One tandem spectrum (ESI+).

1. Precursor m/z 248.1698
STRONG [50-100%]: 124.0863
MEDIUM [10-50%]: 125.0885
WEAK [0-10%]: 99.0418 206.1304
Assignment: Likely formula C12H18N6 ([M+H]+, ion C12H19N6+). The selected precursor is its M+1 isotope peak. Estimated probability 0.89. Elutes at 8.0 min.

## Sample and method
Mass spectrometer: maXis
This injection: run type: blank
Study: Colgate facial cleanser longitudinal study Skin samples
Keywords: Facial cleanser, skin, temporal
